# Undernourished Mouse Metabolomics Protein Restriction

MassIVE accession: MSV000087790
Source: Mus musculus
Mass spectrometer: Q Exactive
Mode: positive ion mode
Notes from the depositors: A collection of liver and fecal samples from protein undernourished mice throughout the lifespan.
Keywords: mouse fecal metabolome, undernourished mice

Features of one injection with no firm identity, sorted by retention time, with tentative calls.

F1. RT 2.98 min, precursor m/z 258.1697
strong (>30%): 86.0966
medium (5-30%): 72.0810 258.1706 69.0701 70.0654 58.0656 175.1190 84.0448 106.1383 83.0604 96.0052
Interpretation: Likely formula C13H23NO4 ([M+H]+, ion C13H24NO4+). A better scan would help confirm this.
Ranked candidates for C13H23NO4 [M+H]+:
- 4-oxo-4-(2,2,6,6-tetramethylpiperidin-4-yl)oxybutanoic acid, CC1(C)CC(OC(=O)CCC(=O)O)CC(C)(C)N1: 0.28
- COC(=O)CC(=O)OC1CC(C)(C)NC(C)(C)C1: 0.05
- other: 0.67
Peaks:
- 258.1706 C13H24NO4+ (precursor)
- 86.0966 C5H12N+ (loss of C8H12O4)
- 84.0448 C4H6NO+ (loss of C9H18O3)
- 72.0810 C4H10N+ (loss of C9H14O4)
- 70.0654 C4H8N+ (loss of C9H16O4)
- 69.0701 C5H9+ (loss of C8H15NO4)
- 58.0656 C3H8N+

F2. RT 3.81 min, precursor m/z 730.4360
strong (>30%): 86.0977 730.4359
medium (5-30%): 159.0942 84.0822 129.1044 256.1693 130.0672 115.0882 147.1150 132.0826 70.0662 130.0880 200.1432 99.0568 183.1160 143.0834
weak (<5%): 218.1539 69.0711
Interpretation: Tentative composition C34H56N11O7+.

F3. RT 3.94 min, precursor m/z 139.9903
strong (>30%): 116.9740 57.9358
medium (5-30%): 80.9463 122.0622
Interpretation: Reads as inorganic or metal-containing ion.

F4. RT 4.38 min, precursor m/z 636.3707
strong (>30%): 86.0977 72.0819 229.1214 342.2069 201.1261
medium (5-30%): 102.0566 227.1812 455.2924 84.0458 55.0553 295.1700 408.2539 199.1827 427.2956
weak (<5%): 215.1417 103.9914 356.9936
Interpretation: Tentative composition C28H51N7NaO8+. Another ion of the same compound would help confirm this.

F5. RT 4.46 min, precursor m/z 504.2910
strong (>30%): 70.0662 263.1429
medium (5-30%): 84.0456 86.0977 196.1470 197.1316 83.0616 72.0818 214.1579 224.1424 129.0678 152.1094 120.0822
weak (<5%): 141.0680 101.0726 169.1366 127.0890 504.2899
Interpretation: Tentative composition C25H44NO7S+. What was isolated is the M+2 isotope of that ion.

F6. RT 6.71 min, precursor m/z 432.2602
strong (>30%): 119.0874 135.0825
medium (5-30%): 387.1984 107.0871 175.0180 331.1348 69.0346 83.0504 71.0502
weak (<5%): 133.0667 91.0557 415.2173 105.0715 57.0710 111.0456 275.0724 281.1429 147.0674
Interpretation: Tentative composition C21H38NO8+. This spectrum alone may not be enough to confirm it. Much of the strong signal is not assigned to this ion.

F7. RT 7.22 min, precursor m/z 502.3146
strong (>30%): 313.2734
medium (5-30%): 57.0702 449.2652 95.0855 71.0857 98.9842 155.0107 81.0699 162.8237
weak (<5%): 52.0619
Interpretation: Likely the lipid LPG 16:0 (C22H45O9P, [M+NH4]+).
Peaks:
- 449.2652 C22H42O7P+ (loss of 2 H2O + NH3)
- 313.2734 C19H37O3+ (loss of C3H12NO6P)
- 155.0107 C3H8O5P+
- 98.9842 H4O4P+
- 95.0855 C7H11+
- 81.0699 C6H9+
- 71.0857 C5H11+
- 57.0702 C4H9+

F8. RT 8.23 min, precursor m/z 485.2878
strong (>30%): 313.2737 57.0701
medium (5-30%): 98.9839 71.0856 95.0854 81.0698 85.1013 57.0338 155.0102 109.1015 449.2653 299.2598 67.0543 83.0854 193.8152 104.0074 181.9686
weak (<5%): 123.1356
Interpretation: Tentatively the lipid LPG 16:0 (C22H45O9P, [M+H]+).
Peaks:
- 449.2653 C22H42O7P+ (loss of 2 H2O)
- 313.2737 C19H37O3+ (loss of C3H9O6P)
- 299.2598 C18H35O3+ (loss of C4H11O6P)
- 155.0102 C3H8O5P+
- 109.1015 C8H13+
- 98.9839 H4O4P+
- 95.0854 C7H11+
- 85.1013 C6H13+
- 83.0854 C6H11+
- 81.0698 C6H9+
- 71.0856 C5H11+
- 67.0543 C5H7+
- 57.0701 C4H9+
- 57.0338 C3H5O+

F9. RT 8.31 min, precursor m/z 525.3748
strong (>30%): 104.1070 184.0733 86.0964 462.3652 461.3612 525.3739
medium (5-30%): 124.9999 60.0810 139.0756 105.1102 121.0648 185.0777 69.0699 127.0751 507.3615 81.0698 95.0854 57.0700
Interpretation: The ion is C26H55NO7P+. What was isolated is the M+1 isotope of that ion.

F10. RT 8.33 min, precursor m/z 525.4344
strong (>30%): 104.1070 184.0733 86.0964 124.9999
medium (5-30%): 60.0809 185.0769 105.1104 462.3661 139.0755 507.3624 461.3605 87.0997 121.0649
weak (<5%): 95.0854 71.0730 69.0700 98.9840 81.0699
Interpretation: By mass alone: 104.1070 C5H14NO+, 86.0964 C5H12N+, 60.0809 C3H10N+.
